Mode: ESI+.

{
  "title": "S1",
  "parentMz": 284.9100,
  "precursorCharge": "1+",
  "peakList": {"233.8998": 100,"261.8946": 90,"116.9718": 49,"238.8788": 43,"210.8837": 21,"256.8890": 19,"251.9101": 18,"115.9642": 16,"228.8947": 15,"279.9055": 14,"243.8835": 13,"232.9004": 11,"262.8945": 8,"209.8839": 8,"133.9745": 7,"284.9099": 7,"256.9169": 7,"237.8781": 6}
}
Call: Likely inorganic or metal-containing ion. Estimated probability 0.80. Retention 9.0 min.

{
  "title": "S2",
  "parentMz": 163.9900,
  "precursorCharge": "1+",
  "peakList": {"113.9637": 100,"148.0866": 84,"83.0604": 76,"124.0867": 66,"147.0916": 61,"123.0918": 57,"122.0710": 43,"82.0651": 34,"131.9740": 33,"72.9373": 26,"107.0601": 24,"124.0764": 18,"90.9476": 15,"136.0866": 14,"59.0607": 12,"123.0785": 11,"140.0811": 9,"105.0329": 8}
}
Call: No confident match or formula. Retention 9.1 min.

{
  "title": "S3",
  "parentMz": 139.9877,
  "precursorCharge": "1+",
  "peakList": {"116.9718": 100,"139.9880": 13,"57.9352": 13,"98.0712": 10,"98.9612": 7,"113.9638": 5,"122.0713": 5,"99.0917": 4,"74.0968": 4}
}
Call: Likely nickel adduct ion: NiC4H6N2+. Estimated probability 0.60. Retention 9.1 min.

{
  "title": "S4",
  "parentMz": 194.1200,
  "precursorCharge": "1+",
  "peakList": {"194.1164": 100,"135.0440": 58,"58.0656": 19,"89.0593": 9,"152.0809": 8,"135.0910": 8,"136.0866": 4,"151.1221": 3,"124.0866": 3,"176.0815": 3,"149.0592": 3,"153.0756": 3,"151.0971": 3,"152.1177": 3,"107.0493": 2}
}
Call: C11H16NO2+; most likely C11H15NO2 as [M+H]+. No structure assigned. Estimated probability 0.88. Retention 9.1 min.
Annotated peaks: m/z 194.1164 C11H16NO2+ precursor | m/z 149.0592 C9H9O2+ (C2H7N lost) | m/z 135.0440 C8H7O2+ (C3H9N lost) | m/z 107.0493 C7H7O+ (C4H9NO lost) | m/z 58.0656 C3H8N+

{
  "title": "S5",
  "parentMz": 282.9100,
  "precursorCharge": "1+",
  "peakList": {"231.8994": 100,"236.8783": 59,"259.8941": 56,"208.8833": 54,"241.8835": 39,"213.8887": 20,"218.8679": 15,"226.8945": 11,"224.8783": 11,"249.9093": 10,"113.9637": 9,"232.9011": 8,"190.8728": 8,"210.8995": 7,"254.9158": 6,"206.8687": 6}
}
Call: Likely inorganic or metal-containing ion. Estimated probability 0.80. Retention 9.1 min.

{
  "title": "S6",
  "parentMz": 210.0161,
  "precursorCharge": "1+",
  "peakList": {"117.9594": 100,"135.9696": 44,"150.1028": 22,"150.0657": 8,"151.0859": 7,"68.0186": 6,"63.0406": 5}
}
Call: Likely inorganic or metal-containing ion. Estimated probability 0.80. Retention 9.1 min.

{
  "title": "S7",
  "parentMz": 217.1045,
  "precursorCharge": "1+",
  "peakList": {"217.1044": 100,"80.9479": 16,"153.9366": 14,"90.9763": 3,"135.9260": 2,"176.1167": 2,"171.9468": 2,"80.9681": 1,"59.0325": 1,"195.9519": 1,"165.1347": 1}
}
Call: Likely inorganic or metal-containing ion. Estimated probability 0.80. Retention 9.1 min.

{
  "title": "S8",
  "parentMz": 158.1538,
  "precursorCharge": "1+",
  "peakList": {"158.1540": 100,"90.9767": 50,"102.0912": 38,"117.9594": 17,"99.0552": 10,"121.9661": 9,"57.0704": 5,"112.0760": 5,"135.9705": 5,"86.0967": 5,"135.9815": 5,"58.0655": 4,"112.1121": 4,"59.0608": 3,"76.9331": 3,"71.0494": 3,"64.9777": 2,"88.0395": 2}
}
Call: Tentative composition C9H20NO+. May be an in-source fragment. Retention 9.1 min.

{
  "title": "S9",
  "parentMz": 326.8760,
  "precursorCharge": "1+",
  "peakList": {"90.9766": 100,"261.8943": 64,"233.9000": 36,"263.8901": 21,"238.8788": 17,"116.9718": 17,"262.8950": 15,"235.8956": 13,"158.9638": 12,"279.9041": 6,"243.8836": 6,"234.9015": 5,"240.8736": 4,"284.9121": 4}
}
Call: Likely inorganic or metal-containing ion. Estimated probability 0.80. Retention 9.1 min.

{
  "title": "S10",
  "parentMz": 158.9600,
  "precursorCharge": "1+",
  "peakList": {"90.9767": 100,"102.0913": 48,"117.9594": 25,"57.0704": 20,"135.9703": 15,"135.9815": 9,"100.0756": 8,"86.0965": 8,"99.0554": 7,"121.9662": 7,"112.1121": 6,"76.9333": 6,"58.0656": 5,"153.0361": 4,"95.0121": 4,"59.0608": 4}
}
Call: Likely inorganic or metal-containing ion. Estimated probability 0.80. Retention 9.1 min.

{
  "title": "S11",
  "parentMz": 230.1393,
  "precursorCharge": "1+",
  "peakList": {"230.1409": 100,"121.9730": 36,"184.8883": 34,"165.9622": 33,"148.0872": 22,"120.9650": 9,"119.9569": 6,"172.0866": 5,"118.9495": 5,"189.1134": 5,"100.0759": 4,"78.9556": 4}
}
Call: Tentative composition C12H16N5+. This scan alone may not settle the call. Retention 9.2 min.

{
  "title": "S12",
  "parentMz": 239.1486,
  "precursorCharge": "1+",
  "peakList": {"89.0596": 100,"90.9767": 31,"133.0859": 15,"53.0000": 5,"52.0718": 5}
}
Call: [M+H]+ of C10H22O6, probably pentaethylene glycol, OCCOCCOCCOCCOCCO. Estimated probability 0.78. Retention 9.2 min.
Annotated peaks: m/z 133.0859 C6H13O3+ (piece *CCOCCOCCO) | m/z 89.0596 C4H9O2+ (piece *CCOCCO)
Structure candidates for C10H22O6 [M+H]+, most likely first: pentaethylene glycol, OCCOCCOCCOCCOCCO: 0.78 | something else: 0.22

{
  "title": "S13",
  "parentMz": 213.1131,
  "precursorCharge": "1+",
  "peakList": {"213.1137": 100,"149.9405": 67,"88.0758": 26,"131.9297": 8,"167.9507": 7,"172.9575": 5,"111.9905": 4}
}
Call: Likely inorganic or metal-containing ion. Estimated probability 0.80. Retention 9.2 min.

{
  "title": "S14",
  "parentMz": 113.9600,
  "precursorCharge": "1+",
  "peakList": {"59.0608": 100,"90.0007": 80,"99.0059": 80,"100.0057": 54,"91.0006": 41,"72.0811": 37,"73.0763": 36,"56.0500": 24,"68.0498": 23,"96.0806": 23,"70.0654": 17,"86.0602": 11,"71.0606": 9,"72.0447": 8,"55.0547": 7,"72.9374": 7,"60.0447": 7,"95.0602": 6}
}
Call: No annotation. Retention 9.2 min.

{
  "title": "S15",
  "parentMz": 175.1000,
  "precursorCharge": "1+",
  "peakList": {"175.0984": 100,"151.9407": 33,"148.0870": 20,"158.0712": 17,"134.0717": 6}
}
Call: C9H11N4+; most likely C9H10N4 as [M+H]+. No structure assigned. Estimated probability 0.80. Retention 9.2 min.
Annotated peaks: m/z 175.0984 C9H11N4+ precursor | m/z 158.0712 C9H8N3+ (NH3 lost) | m/z 148.0870 C8H10N3+ (HCN lost) | m/z 134.0717 C7H8N3+ (C2H3N lost)

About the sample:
Species: Homo sapiens
Instrument: Q Exactive
Sample metadata: extract: 80% methanol; material: saliva; time: 10:00 h
Project: SEED - Saliva Dataset
Keywords: saliva, human, SEED
